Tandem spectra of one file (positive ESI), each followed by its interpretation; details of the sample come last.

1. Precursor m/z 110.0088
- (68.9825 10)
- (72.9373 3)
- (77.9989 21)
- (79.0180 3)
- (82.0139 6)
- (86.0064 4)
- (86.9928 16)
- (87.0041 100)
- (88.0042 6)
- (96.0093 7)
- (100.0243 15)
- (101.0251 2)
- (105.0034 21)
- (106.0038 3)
Likely magnesium adduct ion: MgC3H4NO2+. RT = 0.1 min

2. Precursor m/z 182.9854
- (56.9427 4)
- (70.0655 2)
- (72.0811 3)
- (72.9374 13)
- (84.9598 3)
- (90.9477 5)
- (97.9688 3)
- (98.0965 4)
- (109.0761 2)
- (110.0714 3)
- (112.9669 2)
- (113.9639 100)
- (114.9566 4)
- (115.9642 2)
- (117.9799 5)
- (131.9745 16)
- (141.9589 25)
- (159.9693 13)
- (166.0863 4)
Reads as inorganic or metal-containing ion. RT = 0.2 min

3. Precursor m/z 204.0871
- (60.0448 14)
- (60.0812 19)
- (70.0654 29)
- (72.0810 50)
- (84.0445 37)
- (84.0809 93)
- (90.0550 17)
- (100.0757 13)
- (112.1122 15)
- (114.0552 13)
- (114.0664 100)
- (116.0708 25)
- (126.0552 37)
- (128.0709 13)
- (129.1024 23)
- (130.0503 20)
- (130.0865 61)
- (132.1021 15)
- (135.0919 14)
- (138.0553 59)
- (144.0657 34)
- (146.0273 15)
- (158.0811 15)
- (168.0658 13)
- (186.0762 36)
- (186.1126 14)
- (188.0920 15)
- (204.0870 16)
C8H14NO5+; most likely C8H13NO5 as [M+H]+. No structure assigned. RT = 0.3 min.
Ranked candidates for C8H13NO5 [M+H]+: 9% N2-Acetyl-aminoadipate, CC(=O)NC(CCCC(=O)O)C(=O)O; 6% 2-(propanoylamino)pentanedioic acid, CCC(=O)NC(CCC(=O)O)C(=O)O; 85% none of these
Peak formulas, by exact mass: 204.0870: precursor; 186.0762: C8H12NO4+ (loss of H2O); 168.0658: C8H10NO3+ (loss of 2 H2O); 158.0811: C7H12NO3+ (loss of CH2O2); 144.0657: C6H10NO3+ (loss of C2H4O2); 138.0553: C7H8NO2+ (loss of CH6O3); 132.1021: C6H14NO2+ (loss of C2O3); 130.0865: C6H12NO2+ (loss of C2H2O3); 130.0503: C5H8NO3+ (loss of C3H6O2); 128.0709: C6H10NO2+ (loss of C2H4O3); 126.0552: C6H8NO2+ (loss of C2H6O3); 114.0552: C5H8NO2+ (loss of C3H6O3); 100.0757: C5H10NO+; 90.0550: C3H8NO2+; 84.0809: C5H10N+; 84.0445: C4H6NO+; 72.0810: C4H10N+; 70.0654: C4H8N+; 60.0812: C3H10N+; 60.0448: C2H6NO+

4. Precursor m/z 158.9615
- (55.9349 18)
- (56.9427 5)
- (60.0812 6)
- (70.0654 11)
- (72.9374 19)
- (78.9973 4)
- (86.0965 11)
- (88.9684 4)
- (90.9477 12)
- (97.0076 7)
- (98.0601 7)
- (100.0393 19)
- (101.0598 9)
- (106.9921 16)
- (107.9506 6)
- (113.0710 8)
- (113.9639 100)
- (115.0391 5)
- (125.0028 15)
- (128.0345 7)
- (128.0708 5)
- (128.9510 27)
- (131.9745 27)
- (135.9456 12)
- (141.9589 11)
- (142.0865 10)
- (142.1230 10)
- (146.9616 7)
Reads as inorganic or metal-containing ion. RT = 0.5 min

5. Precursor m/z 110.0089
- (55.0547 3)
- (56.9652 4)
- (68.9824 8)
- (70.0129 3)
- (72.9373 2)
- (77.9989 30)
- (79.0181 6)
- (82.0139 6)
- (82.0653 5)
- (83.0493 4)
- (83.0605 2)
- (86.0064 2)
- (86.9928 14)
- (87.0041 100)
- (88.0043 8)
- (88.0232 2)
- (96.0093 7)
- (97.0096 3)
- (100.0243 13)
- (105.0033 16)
Likely magnesium adduct ion: MgC3H4NO2+. RT = 0.5 min

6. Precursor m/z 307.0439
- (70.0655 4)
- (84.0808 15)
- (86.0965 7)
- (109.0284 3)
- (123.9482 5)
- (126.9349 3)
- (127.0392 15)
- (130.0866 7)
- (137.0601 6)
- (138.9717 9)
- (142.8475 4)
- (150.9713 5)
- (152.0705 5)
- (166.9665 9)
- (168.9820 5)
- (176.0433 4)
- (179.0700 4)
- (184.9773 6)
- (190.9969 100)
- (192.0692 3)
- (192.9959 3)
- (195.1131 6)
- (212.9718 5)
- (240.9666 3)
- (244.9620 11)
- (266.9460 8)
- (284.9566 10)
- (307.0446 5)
C10H12KN4O5+; most likely C10H12N4O5 as [M+K]+. No structure assigned. Class: Purine nucleosides. Another ion of the same compound would help confirm this. RT = 0.6 min.
Peak formulas, by exact mass: 307.0446: precursor; 152.0705: C8H10NO2+; 137.0601: C8H9O2+; 84.0808: C5H10N+; 70.0655: C4H8N+

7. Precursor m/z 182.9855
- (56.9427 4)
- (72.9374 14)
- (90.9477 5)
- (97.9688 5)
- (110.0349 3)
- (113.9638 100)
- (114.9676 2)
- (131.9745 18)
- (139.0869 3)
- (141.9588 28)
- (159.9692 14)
Reads as inorganic or metal-containing ion. RT = 0.6 min

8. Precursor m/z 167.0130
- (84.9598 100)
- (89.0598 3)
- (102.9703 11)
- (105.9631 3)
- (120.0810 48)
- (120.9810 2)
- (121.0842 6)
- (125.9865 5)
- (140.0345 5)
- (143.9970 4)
Likely calcium adduct ion: CaC5H7N2O2+. RT = 0.7 min

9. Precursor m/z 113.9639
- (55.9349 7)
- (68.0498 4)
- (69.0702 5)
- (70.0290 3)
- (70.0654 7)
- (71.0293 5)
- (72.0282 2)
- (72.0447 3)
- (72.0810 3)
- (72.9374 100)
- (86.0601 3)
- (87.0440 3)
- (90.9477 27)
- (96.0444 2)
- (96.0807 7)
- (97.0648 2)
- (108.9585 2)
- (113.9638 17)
Likely iron adduct ion: FeC2H4NO+. RT = 0.7 min

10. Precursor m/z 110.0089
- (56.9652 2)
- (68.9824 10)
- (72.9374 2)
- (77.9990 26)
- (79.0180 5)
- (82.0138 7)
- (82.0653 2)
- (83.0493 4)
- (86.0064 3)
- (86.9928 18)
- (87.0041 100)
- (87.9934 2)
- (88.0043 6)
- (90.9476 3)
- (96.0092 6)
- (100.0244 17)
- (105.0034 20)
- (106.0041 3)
Likely magnesium adduct ion: MgC3H4NO2+. RT = 0.7 min

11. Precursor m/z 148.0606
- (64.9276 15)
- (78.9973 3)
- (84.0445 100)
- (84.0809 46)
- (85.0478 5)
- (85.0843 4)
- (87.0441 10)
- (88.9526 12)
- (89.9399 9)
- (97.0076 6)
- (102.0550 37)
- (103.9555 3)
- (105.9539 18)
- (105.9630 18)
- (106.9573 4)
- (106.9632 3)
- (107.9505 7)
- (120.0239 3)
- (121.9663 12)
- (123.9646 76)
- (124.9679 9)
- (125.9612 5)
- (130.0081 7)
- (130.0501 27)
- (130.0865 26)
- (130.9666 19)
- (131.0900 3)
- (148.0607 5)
Likely glutamic acid, NC(CCC(=O)O)C(=O)O or a close isomer (C5H9NO4, [M+H]+). RT = 0.7 min

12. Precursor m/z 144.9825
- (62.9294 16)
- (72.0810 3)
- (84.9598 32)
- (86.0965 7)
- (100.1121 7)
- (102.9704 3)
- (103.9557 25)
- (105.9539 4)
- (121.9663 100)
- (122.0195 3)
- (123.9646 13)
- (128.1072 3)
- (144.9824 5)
Reads as inorganic or metal-containing ion. RT = 0.8 min

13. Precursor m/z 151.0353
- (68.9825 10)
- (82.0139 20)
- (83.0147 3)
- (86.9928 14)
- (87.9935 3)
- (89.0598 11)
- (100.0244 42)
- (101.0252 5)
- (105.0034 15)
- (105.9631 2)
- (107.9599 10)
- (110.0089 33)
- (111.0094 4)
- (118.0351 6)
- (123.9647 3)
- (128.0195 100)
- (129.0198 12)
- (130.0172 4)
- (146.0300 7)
Likely magnesium adduct ion: MgC5H7N2O2+. RT = 0.8 min

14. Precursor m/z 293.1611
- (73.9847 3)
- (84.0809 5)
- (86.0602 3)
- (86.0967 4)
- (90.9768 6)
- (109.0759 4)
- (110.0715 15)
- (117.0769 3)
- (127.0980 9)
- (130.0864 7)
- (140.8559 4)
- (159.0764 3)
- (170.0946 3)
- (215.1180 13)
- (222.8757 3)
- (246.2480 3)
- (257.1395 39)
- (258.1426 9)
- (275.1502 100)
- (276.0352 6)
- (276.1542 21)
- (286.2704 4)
Precursor loses H2O to 275.1502, 2 H2O to 257.1395. Formula candidates: C14H21N4O3+, score 0.89. If right, neutral C14H20N4O3, [M+H]+. Assuming C14H21N4O3+: peaks explained: 275.1502 C14H19N4O2+, 257.1395 C14H17N4O+, 215.1180 C13H15N2O+, 130.0864 C6H12NO2+, 127.0980 C5H11N4+, 110.0715 C5H8N3+, 86.0967 C5H12N+, 84.0809 C5H10N+. RT = 0.8 min

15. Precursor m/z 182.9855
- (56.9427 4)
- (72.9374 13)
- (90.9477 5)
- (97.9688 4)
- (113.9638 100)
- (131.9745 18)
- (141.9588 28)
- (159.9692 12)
Reads as inorganic or metal-containing ion. RT = 0.8 min

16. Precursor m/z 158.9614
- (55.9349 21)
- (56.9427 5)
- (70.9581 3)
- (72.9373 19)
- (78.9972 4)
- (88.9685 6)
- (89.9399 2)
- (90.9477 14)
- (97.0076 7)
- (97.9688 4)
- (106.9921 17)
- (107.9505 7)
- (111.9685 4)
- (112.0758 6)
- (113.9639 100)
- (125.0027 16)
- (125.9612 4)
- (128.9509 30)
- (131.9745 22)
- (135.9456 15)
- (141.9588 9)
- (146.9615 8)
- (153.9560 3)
Reads as inorganic or metal-containing ion. RT = 0.9 min

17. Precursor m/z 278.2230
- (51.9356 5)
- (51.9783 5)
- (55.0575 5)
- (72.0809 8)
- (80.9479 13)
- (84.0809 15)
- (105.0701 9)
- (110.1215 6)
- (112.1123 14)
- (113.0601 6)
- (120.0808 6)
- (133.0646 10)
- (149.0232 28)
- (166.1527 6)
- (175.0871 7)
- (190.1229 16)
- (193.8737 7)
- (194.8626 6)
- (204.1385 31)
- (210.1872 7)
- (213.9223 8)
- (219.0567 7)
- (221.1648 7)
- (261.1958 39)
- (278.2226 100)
C16H28N3O+; most likely C16H27N3O as [M+H]+. No structure assigned. This scan alone may not settle the call. RT = 0.9 min.
Ranked candidates for C16H27N3O [M+H]+: 11% NCCCCNCCCNC(=O)CCc1ccccc1 (in silico); 4% CCc1ccc(C(=O)NCCCNCCCCN)cc1 (in silico); 85% none of these
Peak formulas, by exact mass: 278.2226: precursor; 261.1958: C16H25N2O+ (loss of NH3); 221.1648: C13H21N2O+ (loss of C3H7N); 204.1385: C13H18NO+ (loss of C3H10N2); 190.1229: C12H16NO+ (loss of C4H12N2); 133.0646: C9H9O+; 120.0808: C8H10N+; 112.1123: C7H14N+; 105.0701: C8H9+; 84.0809: C5H10N+; 72.0809: C4H10N+

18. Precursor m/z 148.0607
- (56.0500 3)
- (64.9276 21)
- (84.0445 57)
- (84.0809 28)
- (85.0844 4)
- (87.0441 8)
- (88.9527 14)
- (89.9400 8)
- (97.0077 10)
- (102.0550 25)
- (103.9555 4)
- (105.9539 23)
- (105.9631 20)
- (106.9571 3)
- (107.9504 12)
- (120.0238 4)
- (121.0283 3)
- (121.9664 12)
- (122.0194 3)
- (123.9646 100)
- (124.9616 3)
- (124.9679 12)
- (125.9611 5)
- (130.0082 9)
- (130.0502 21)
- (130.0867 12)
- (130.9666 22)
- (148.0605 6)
Ion formula C5H10NO4+; adduct and structure open. Much of the strong signal is not assigned to this ion. RT = 0.9 min

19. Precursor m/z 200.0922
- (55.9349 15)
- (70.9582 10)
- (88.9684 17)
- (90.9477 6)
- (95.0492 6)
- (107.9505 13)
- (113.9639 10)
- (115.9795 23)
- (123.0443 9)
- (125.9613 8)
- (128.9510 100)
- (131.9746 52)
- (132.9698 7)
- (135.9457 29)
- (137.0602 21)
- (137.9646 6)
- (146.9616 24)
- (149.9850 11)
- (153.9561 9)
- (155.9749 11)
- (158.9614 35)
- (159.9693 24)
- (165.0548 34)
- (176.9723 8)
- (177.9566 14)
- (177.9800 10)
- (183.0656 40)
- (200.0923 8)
Ion formula probably C9H14NO4+. Much of the strong signal is not assigned to this ion. RT = 0.9 min

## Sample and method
Species: Homo sapiens
Instrument: Q Exactive
Study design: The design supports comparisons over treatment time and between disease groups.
Preparation in this study: Stool extracts analysed by LC-MS/MS on a Q Exactive with data-dependent acquisition.
Sample: clinical group: ulcerative colitis; time: week 2; material: feces
Data set: Untargeted Metabolomics Samples UCSD
Repository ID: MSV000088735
